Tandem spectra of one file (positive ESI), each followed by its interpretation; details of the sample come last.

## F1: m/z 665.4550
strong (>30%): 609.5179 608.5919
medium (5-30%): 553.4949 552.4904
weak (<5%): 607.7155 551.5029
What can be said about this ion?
Best ion formula, uncertain: C42H64O4P+. What was isolated is the M+2 isotope of that ion. tR 3533 s.

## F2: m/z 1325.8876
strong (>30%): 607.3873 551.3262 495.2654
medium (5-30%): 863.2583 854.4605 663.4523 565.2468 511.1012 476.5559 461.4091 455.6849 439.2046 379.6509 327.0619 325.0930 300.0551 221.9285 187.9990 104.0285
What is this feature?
Best ion formula, uncertain: C84H127O8P2+. This ion alone may not settle the call. Much of the strong signal is not assigned to this ion. tR 3538 s.

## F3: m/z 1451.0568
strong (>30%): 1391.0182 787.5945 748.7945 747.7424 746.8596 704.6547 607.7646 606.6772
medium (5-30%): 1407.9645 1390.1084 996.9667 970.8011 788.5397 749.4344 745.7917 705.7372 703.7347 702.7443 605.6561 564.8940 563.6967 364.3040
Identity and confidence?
Best ion formula, uncertain: C79H154NO17P2+. Much of the strong signal is not assigned to this ion. tR 3543 s.

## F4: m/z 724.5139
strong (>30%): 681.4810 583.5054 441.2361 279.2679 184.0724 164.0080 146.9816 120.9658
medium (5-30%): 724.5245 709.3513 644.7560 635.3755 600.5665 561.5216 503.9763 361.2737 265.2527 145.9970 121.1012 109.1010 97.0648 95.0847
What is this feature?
Low-mass fragments fit 121.1012 C9H13+, 109.1010 C8H13+, 97.0648 C6H9O+, 95.0847 C7H11+. tR 3547 s.

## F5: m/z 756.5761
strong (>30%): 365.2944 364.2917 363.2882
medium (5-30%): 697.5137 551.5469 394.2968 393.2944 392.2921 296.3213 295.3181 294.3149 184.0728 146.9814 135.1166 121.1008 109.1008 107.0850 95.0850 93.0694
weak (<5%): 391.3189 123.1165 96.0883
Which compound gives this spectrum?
Low-mass fragments fit 135.1166 C10H15+, 121.1008 C9H13+, 109.1008 C8H13+, 107.0850 C8H11+, 95.0850 C7H11+, 93.0694 C7H9+. tR 3565 s.

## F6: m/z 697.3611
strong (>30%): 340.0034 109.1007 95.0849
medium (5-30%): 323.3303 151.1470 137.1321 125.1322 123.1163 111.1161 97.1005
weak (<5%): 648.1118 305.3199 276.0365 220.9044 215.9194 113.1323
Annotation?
Low-mass fragments fit 137.1321 C10H17+, 125.1322 C9H17+, 123.1163 C9H15+, 111.1161 C8H15+, 109.1007 C8H13+, 97.1005 C7H13+, 95.0849 C7H11+. tR 3568 s.

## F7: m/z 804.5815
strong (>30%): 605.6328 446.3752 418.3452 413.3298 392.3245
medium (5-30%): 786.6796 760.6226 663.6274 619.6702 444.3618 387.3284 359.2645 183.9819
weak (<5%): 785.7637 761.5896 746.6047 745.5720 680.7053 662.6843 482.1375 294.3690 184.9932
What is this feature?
The ion is C47H83NO7P+. A better scan would help confirm this. Much of the strong signal is not assigned to this ion. tR 3579 s.

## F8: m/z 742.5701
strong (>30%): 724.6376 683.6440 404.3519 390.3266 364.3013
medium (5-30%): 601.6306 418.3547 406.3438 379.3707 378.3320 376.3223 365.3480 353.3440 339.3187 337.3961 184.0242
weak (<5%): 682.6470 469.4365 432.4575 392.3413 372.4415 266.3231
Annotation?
The ion is C42H81NO7P+. A better scan would help confirm this. tR 3584 s.

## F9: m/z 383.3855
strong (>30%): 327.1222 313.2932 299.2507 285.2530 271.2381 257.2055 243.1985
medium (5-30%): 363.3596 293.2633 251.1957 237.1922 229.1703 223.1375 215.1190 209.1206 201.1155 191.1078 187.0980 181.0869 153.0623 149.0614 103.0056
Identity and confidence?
Best ion formula, uncertain: C25H51O2+. A better scan would help confirm this. Much of the strong signal is not assigned to this ion. tR 3597 s.

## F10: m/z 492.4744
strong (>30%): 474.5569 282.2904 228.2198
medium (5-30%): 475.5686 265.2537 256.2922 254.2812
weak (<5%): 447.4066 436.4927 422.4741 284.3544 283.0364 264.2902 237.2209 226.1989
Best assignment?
The ion is C32H62NO2+. A better scan would help confirm this. tR 3606 s.

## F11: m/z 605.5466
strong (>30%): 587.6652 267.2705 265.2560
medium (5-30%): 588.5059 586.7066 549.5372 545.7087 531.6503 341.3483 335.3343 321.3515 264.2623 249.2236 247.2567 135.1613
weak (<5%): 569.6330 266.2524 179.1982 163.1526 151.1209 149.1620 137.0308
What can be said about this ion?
Best ion formula, uncertain: C39H73O4+. tR 3610 s.

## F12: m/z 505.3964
strong (>30%): 487.4908 455.4573 446.2727 268.2988 [C18H38N+] 240.2679 [C16H34N+] 151.1477 [C11H19+] 137.1322 [C10H17+] 135.1168 [C10H15+] 125.1327 [C9H17+] 123.1163 [C9H15+] 111.1163 [C8H15+] 109.1008 [C8H13+] 97.1006 [C7H13+] 95.0849 [C7H11+]
medium (5-30%): 445.2703 291.8550 237.7600 221.1727 193.1972 163.1482 [C12H19+] 121.1007 [C9H13+] 107.8831
Which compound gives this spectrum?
Best ion formula, uncertain: C30H53N2O4+. Confidence 0.72. tR 3610 s.

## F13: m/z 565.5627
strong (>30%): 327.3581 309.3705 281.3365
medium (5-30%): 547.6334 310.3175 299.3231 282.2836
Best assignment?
The ion is C36H73N2O2+. A better scan would help confirm this. Much of the strong signal is not assigned to this ion. tR 3621 s.

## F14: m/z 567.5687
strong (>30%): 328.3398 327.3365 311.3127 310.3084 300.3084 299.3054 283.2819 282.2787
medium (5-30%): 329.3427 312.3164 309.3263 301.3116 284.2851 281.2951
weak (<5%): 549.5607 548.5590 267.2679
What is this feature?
The ion is C36H73N2O2+. What was isolated is the M+2 isotope of that ion. tR 3623 s.

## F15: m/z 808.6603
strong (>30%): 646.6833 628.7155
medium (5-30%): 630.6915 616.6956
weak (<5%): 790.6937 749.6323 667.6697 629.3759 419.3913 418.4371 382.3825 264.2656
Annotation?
The ion is C48H90NO8+. A better scan would help confirm this. Much of the strong signal is not assigned to this ion. tR 3631 s.

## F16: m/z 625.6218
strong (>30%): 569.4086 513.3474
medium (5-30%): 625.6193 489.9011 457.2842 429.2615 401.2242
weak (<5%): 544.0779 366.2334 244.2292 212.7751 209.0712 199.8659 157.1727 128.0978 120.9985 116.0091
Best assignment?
Reads as inorganic or metal-containing ion. A better scan would help confirm this. Confidence 0.78. tR 3633 s.

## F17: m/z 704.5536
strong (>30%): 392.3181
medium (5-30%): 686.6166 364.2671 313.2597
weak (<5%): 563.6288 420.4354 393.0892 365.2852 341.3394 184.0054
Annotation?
The ion is C39H79NO7P+. A better scan would help confirm this. Much of the strong signal is not assigned to this ion. tR 3643 s.

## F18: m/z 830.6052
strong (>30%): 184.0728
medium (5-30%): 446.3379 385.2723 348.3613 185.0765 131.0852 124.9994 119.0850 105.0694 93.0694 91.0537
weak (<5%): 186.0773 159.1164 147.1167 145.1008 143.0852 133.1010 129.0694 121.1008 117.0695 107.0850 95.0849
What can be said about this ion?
Low-mass fragments fit 131.0852 C10H11+, 119.0850 C9H11+, 105.0694 C8H9+, 93.0694 C7H9+, 91.0537 C7H7+. tR 3644 s.

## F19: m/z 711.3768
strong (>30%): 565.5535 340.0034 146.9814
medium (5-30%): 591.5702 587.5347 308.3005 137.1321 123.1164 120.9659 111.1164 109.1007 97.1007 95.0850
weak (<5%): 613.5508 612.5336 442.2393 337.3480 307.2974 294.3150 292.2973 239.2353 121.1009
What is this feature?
Low-mass fragments fit 137.1321 C10H17+, 123.1164 C9H15+, 111.1164 C8H15+, 109.1007 C8H13+, 97.1007 C7H13+, 95.0850 C7H11+. tR 3667 s.

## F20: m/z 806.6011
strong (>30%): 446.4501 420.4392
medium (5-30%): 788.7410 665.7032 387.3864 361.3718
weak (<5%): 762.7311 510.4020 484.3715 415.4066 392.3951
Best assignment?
The ion is C47H85NO7P+. A better scan would help confirm this. tR 3679 s.

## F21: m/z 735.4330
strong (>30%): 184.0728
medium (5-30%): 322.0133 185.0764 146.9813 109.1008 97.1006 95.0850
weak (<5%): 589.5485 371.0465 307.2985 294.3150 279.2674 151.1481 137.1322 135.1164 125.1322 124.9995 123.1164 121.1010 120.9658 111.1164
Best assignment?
Low-mass fragments fit 109.1008 C8H13+, 97.1006 C7H13+, 95.0850 C7H11+. tR 3679 s.

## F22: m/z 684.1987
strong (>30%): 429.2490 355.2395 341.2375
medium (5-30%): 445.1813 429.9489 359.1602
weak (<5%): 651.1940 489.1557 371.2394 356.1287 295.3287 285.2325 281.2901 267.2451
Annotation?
Reads as siloxane background ion. A better scan would help confirm this. Confidence 0.93. tR 3682 s.

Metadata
Organism or sample type: Homo sapiens
Mass spectrometer: LTQ Orbitrap Velos
Preparation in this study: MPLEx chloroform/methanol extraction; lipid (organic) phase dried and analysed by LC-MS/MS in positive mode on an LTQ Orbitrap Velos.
Method: lipidomics, positive mode
Treatment: MERS-CoV delta16 mutant infection
Material: Calu-3 2B4 cells
Time: 7 hours
Title: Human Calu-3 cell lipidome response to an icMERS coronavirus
